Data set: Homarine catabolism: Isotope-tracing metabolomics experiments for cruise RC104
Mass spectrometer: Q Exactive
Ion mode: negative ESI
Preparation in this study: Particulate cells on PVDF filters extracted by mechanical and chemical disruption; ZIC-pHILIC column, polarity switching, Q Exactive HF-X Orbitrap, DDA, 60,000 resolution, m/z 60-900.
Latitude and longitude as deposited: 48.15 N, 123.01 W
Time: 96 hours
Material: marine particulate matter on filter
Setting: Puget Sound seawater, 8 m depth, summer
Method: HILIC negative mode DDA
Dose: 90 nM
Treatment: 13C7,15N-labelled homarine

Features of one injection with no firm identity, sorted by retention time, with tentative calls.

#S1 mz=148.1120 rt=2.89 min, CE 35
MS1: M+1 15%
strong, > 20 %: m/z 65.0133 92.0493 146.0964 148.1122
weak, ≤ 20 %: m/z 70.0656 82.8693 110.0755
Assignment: C10H14N-; most likely C10H15N as [M-H]-. No structure assigned.

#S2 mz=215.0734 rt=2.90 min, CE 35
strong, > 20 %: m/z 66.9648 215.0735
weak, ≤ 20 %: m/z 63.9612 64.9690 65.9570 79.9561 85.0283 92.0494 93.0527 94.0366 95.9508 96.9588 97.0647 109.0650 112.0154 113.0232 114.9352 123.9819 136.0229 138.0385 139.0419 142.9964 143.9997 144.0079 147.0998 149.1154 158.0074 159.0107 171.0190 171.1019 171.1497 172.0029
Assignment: Low-mass fragments fit 113.0232 C5H5O3-, 85.0283 C4H5O2-.

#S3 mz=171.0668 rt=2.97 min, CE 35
strong, > 20 %: m/z 59.0126 [C2H3O2-] 96.9588 109.0647 [C7H9O-] 171.0663 [C8H11O4- precursor]
weak, ≤ 20 %: m/z 65.0132 71.0491 [C4H7O-] 73.0283 [C3H5O2-] 74.9493 79.9560 81.0332 [C5H5O-] 82.9948 83.0490 [C5H7O-] 89.0133 99.0437 [C5H7O2-] 105.0444 107.0490 [C7H7O-] 127.0752 [C7H11O2-] 127.1114 128.8580 129.0450 130.0401 144.0555 153.0549 [C8H9O3-] 153.0912
Assignment: Tentative composition C8H11O4-. Possibly formed in the source. (p = 0.59) The spectrum may be mixed.

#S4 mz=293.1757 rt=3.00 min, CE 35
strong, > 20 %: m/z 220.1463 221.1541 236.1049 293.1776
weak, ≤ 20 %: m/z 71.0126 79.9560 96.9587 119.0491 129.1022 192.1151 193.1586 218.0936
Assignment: The ion is C17H25O4-. This scan alone may not settle the call.

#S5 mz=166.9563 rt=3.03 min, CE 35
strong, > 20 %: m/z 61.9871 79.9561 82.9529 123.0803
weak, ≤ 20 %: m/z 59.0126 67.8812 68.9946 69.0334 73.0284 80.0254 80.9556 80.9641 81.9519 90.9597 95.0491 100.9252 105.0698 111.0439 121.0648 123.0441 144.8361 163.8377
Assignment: Reads as inorganic or metal-containing ion. This scan alone may not settle the call. (p = 0.78) The spectrum may be mixed.

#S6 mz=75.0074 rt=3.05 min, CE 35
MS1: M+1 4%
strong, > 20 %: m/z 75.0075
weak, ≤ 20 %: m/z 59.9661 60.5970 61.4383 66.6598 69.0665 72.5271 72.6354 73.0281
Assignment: Reads as inorganic or metal-containing ion. This scan alone may not settle the call. (p = 0.78)

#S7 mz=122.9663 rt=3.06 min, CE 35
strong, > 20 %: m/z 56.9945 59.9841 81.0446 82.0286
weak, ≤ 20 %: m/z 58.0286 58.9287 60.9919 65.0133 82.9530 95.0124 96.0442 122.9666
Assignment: No confident match or formula.

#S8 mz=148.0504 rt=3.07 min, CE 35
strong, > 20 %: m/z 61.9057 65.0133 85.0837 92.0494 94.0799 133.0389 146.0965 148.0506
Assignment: Low-mass fragments fit 92.0494 C6H6N-.

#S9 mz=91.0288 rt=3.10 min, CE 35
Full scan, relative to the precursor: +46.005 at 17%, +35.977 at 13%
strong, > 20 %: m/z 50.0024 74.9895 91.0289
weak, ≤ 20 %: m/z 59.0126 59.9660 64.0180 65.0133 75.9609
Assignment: Mass differences fit HCN to 64.0180. Low-mass fragments fit 64.0180 C4H2N-.

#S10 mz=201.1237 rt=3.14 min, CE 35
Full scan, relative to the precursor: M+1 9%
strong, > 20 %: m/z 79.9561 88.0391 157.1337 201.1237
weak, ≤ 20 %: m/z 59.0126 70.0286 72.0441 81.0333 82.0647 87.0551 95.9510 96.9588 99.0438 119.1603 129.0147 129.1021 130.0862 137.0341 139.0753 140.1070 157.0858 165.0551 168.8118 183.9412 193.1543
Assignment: Mass differences fit CO2 to 157.1337. Low-mass fragments fit 157.1337 C8H17N2O-, 140.1070 C8H14NO-, 130.0862 C6H12NO2-, 88.0391 C3H6NO2-, 87.0551 C3H7N2O-.

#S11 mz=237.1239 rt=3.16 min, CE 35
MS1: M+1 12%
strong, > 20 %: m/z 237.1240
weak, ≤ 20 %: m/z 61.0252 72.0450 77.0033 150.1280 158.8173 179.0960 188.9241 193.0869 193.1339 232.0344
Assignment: Low-mass fragments fit 150.1280 C10H16N-, 72.0450 C3H6NO-.

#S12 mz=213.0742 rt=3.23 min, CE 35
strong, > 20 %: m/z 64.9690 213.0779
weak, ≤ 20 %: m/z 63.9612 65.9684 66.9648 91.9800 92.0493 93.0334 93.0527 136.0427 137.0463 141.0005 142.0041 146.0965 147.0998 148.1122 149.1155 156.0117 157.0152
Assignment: Low-mass fragments fit 92.0493 C6H6N-. The spectrum may be mixed.

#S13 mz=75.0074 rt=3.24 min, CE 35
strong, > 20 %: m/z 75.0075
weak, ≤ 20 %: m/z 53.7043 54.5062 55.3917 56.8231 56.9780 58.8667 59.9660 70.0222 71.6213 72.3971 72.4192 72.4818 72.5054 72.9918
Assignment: Reads as inorganic or metal-containing ion. This scan alone may not settle the call. (p = 0.78)

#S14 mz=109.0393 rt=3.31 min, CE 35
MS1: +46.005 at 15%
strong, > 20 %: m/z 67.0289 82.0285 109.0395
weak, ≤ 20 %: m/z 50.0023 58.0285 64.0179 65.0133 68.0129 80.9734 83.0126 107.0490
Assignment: Mass differences fit HCN to 82.0285, C2H2O to 67.0289. Low-mass fragments fit 82.0285 C4H4NO-, 68.0129 C3H2NO-, 67.0289 C3H3N2-.

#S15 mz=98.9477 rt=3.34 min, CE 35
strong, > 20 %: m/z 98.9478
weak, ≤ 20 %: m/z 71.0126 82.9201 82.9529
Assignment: Reads as inorganic or metal-containing ion. This scan alone may not settle the call. (p = 0.76)

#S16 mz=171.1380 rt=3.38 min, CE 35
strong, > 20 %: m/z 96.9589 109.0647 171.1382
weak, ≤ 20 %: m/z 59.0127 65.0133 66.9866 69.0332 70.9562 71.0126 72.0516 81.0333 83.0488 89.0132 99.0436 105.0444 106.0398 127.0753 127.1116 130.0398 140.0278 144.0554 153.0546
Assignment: Low-mass fragments fit 127.1116 C8H15O-, 127.0753 C7H11O2-, 59.0127 C2H3O2-. The spectrum may be mixed.
